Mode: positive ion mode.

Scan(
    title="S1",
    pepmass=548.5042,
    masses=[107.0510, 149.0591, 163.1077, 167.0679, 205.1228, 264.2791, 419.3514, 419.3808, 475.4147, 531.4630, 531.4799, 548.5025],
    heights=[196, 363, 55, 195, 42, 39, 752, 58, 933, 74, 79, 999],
    ion=["", "C9H9O2+", "", "", "C13H17O2+", "", "C27H47O3+ loss of C8H19N", "", "C31H55O3+ loss of C4H11N", "", "C35H63O3+ loss of NH3", "C35H66NO3+ (precursor)"]
)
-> [M+NH4]+ of C35H62O3; probably Irganox 1076, CCCCCCCCCCCCCCCCCCOC(=O)CCc1cc(C(C)(C)C)c(O)c(C(C)(C)C)c1 or a near isomer. RT = 9.6 min.
Chance of each structure for C35H62O3 [M+NH4]+: Irganox 1076, CCCCCCCCCCCCCCCCCCOC(=O)CCc1cc(C(C)(C)C)c(O)c(C(C)(C)C)c1: 0.38; octadecyl 3-(2,3-ditert-butyl-4-hydroxyphenyl)propanoate, CCCCCCCCCCCCCCCCCCOC(=O)CCc1ccc(O)c(C(C)(C)C)c1C(C)(C)C: 0.03; none of these: 0.59

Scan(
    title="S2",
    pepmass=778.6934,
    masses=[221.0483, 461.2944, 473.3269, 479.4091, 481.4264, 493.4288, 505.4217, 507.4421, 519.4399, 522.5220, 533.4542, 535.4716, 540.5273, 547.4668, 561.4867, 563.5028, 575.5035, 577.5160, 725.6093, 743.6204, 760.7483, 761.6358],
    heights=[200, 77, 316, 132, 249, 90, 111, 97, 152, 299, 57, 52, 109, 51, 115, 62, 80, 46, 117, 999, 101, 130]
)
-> Ion formula C48H92NO6+; adduct and structure open. RT = 9.6 min

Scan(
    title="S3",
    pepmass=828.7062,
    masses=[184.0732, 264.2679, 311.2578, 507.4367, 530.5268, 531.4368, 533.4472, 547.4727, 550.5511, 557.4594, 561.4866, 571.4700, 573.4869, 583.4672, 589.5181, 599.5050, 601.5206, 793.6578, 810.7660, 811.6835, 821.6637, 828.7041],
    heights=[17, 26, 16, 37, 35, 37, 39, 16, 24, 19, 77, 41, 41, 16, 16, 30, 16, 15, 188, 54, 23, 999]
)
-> Tentative composition C52H94NO6+. RT = 9.7 min

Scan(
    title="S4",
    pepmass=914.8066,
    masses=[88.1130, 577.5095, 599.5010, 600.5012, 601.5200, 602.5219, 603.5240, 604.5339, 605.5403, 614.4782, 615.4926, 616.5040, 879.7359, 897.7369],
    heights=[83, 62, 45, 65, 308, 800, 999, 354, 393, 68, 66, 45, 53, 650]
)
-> Tentative composition C58H106NO6+. The selected precursor is its M+2 isotope peak. RT = 9.7 min

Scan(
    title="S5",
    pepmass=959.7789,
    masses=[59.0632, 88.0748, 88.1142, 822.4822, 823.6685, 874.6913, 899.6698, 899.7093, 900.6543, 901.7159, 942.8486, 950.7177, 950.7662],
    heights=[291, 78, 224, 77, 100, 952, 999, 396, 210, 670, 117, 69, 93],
    ion=["", "C4H10NO+", "", "", "C52H89NO6+•", "C56H92NO6+ loss of C5H11N", "", "C59H95O6+ loss of C2H8N2", "", "C58H95NO6+•", "", "", ""]
)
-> Tentative composition C61H103N2O6+. This ion alone may not settle the call. RT = 9.8 min

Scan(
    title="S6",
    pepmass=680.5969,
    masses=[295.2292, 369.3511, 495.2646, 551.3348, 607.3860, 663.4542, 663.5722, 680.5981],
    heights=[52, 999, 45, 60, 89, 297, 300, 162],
    ion=["", "C27H45+", "", "", "", "", "C45H75O3+ loss of NH3", "C45H78NO3+ (precursor)"]
)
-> [M+NH4]+ of C45H74O3; a weak lead is CCCc1oc(CCCCCCCCC(=O)OC2CCC3(C)C(=CCC4C3CCC3(C)C(C(C)CCCC(C)C)CCC43)C2)c(C)c1C or something close to it. Class: Steroids and steroid derivatives. RT = 9.9 min

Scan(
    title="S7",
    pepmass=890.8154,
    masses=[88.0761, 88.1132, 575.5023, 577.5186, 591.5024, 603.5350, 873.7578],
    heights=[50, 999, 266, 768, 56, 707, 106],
    ion=["", "", "C37H67O4+", "C37H69O4+", "", "C39H71O4+", ""]
)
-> Ion formula C56H108NO6+; adduct and structure open. RT = 10.0 min

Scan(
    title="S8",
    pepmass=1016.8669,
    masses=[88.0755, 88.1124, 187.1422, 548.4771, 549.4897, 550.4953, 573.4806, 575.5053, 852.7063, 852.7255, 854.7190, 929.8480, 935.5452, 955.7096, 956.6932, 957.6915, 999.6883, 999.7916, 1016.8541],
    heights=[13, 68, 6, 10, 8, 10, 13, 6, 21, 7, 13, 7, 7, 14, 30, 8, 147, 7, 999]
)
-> By mass alone: 88.1124 C5H14N+, 88.0755 C4H10NO+. Formula: undetermined. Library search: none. RT = 10.1 min

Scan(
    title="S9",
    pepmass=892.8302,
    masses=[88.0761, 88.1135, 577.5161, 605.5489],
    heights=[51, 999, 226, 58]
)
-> Ion formula C56H110NO6+; adduct and structure open. This scan alone may not settle the call. RT = 10.3 min

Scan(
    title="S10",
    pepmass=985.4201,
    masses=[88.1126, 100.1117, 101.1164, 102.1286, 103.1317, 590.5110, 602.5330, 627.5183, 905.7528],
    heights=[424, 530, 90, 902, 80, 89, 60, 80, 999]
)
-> By mass alone: 102.1286 C6H16N+, 100.1117 C6H14N+, 88.1126 C5H14N+. Formula: undetermined. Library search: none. RT = 10.4 min

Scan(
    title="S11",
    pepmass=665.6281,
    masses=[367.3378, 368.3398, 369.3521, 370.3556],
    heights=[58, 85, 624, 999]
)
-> Ion formula C46H81O2+; adduct and structure open. RT = 10.5 min

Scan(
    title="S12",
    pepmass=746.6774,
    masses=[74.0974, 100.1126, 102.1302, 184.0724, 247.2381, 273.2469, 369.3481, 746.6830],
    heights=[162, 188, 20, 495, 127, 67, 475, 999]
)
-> By mass alone: 100.1126 C6H14N+, 74.0974 C4H12N+. Formula: undetermined. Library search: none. RT = 10.5 min

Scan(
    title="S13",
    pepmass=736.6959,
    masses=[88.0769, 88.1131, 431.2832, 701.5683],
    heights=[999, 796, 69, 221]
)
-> Ion formula C50H90NO2+; adduct and structure open. This scan alone may not settle the call. RT = 10.6 min

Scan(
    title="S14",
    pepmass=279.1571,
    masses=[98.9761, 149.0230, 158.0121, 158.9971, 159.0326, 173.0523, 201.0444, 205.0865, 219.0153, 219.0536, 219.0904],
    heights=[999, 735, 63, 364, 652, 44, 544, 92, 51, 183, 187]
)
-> Probably not a sample metabolite as such: calcium adduct ion, CaC10H27N2O4+. RT = 10.7 min

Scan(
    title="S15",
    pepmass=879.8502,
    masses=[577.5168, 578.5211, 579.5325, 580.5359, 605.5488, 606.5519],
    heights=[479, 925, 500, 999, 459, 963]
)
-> Tentative composition C55H111N2O5+. This ion alone may not settle the call. Much of the strong signal is not assigned to this ion. RT = 10.8 min

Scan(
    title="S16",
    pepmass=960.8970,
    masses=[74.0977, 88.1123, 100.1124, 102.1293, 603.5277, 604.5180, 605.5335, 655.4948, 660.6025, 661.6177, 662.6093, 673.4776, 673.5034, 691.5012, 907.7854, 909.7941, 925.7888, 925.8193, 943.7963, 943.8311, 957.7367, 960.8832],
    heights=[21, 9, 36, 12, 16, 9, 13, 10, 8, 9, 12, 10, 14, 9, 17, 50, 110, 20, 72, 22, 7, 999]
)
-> Tentative composition C61H118NO6+. RT = 10.8 min

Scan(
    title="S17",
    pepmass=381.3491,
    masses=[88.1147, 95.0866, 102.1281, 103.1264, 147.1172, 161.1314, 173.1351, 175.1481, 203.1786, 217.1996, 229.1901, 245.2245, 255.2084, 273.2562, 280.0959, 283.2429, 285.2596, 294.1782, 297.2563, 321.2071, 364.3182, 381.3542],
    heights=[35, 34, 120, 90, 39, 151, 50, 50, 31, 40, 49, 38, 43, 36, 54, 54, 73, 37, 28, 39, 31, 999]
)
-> By mass alone: 147.1172 C11H15+, 102.1281 C6H16N+. Formula: undetermined. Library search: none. RT = 10.8 min

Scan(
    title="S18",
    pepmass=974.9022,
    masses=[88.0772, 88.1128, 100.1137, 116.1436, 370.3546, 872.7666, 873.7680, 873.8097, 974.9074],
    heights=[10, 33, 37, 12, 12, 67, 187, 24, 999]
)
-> By mass alone: 116.1436 C7H18N+, 88.1128 C5H14N+. Formula: undetermined. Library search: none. RT = 10.8 min

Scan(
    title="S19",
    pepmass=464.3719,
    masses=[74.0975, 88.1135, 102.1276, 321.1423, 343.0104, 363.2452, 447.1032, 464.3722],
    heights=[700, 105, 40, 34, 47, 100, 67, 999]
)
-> Tentative composition C28H50NO4+. This scan alone may not settle the call. RT = 11.0 min

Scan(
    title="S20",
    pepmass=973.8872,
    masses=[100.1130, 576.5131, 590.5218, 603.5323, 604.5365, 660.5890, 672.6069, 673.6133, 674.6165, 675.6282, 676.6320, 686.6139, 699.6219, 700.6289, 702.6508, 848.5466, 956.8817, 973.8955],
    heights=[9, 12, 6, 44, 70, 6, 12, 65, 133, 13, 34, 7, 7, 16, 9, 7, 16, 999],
    ion=["C6H14N+", "", "", "", "", "C42H78NO4+", "", "C44H81O4+", "", "", "", "", "C41H83N2O6+", "", "", "", "", "C61H117N2O6+ (precursor)"]
)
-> Tentative composition C61H117N2O6+. This ion alone may not settle the call. RT = 11.1 min

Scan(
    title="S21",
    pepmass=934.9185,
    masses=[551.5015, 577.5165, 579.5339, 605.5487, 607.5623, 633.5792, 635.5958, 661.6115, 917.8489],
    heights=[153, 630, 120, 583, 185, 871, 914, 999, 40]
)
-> Tentative composition C60H120NO5+. RT = 11.1 min

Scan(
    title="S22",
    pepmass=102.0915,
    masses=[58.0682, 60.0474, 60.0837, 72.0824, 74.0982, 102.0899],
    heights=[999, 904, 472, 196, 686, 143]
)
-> Tentative composition C5H12NO+. RT = 11.1 min

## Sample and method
Source: Homo sapiens
Sample: treatment: peak exercise; material: plasma; clinical group: scleroderma with PAH; method: reversed-phase LC-MS, positive mode, QTOF
Dataset: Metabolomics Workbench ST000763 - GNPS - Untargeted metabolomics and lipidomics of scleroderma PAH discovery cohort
